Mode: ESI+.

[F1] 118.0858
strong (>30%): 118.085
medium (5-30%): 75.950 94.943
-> Ion formula probably C5H12NO2+. A better scan would help confirm this. RT = 8.0 min

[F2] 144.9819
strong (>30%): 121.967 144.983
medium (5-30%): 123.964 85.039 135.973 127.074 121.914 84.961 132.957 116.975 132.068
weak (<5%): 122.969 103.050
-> Ion formula probably C2H7ClO3P+. A better scan would help confirm this. Much of the strong signal is not assigned to this ion. RT = 7.9 min

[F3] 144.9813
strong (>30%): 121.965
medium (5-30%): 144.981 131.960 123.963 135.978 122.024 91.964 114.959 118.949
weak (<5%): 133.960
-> Likely inorganic or metal-containing ion. Estimated probability 0.80. RT = 7.9 min

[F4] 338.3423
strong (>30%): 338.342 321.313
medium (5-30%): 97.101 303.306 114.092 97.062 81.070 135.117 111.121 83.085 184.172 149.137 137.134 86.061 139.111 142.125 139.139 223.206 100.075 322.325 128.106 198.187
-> Tentatively the lipid FA 22:1 amide (C22H43NO, [M+H]+). Estimated probability 0.54. RT = 7.9 min.
Peaks:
  338.342 = C22H44NO+ (precursor)
  321.313 = C22H41O+ (NH3 lost)
  303.306 = C22H39+ (H2O + NH3 lost)
  223.206 = C15H27O+
  139.111 = C9H15O+
  137.134 = C10H17+
  135.117 = C10H15+
  128.106 = C7H14NO+
  114.092 = C6H12NO+
  100.075 = C5H10NO+
  97.101 = C7H13+
  86.061 = C4H8NO+
  83.085 = C6H11+
  81.070 = C6H9+

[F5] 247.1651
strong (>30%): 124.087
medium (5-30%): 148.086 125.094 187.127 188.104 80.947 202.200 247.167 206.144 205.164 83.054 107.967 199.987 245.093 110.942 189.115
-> Ion formula C12H19N6+; adduct and structure open. A better scan would help confirm this. Estimated probability 0.97. RT = 8.1 min.
Peaks:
  247.167 = C12H19N6+ (precursor)
  148.086 = C8H10N3+ (C4H9N3 lost)
  124.087 = C6H10N3+

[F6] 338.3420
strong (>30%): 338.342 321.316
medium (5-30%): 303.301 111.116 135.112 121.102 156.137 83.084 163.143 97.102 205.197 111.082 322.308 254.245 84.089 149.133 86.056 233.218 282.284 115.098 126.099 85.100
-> Likely the lipid FA 22:1 amide (C22H43NO, [M+H]+). Estimated probability 0.75. RT = 7.8 min.
Peaks:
  338.342 = C22H44NO+ (precursor)
  322.308 = C21H40NO+ (CH4 lost)
  321.316 = C22H41O+ (NH3 lost)
  303.301 = C22H39+ (H2O + NH3 lost)
  254.245 = C16H32NO+ (C6H12 lost)
  156.137 = C9H18NO+
  149.133 = C11H17+
  121.102 = C9H13+
  111.116 = C8H15+
  111.082 = C7H11O+
  97.102 = C7H13+
  85.100 = C6H13+
  83.084 = C6H11+

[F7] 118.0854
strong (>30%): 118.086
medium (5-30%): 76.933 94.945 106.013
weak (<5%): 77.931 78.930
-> Ion formula probably C5H12NO2+. RT = 8.2 min

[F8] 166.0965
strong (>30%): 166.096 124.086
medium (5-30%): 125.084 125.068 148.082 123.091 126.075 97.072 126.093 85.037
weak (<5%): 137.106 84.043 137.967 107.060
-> Likely formula C8H11N3O ([M+H]+, ion C8H12N3O+). A better scan would help confirm this. Estimated probability 0.93. RT = 8.1 min.
Peaks:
  166.096 = C8H12N3O+ (precursor)
  124.086 = C6H10N3+ (C2H2O lost)
  123.091 = C7H11N2+ (HNCO lost)
  107.060 = C6H7N2+ (C2H5NO lost)
  84.043 = C4H6NO+ (C4H6N2 lost)

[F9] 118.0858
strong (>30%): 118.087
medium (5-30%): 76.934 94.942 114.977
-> Ion formula C5H12NO2+; adduct and structure open. A better scan would help confirm this. RT = 8.4 min

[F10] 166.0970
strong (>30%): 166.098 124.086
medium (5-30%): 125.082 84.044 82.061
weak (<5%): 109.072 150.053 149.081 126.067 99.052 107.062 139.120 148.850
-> Likely formula C8H11N3O ([M+H]+, ion C8H12N3O+). A better scan would help confirm this. Estimated probability 0.93. RT = 8.1 min.
Peaks:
  166.098 = C8H12N3O+ (precursor)
  126.067 = C5H8N3O+ (C3H4 lost)
  124.086 = C6H10N3+ (C2H2O lost)
  84.044 = C4H6NO+ (C4H6N2 lost)

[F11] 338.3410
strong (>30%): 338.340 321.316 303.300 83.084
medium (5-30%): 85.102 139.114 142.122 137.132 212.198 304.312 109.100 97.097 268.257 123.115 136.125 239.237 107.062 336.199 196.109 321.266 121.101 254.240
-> Likely formula C22H43NO ([M+H]+, ion C22H44NO+). RT = 7.9 min

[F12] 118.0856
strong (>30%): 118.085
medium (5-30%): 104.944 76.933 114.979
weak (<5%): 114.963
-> Ion formula probably C5H12NO2+. RT = 8.4 min

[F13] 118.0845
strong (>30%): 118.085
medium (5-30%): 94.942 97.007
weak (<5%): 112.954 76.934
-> Likely inorganic or metal-containing ion. A better scan would help confirm this. Estimated probability 0.78. RT = 8.4 min

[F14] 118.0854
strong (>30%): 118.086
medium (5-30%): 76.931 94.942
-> Ion formula C5H12NO2+; adduct and structure open. A better scan would help confirm this. RT = 7.6 min

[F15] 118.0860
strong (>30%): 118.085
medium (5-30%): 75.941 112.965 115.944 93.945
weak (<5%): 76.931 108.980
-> Ion formula probably C5H12NO2+. RT = 8.2 min

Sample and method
Study organism: Escherichia coli
Acquired on: maXis 4G
Preparation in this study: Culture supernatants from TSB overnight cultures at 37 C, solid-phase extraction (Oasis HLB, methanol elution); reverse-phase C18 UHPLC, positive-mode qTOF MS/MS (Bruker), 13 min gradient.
Material: culture supernatant
Extract: solid-phase extraction, methanol eluate
Medium: tryptic soy broth
Data set: AMG Bloom Attack
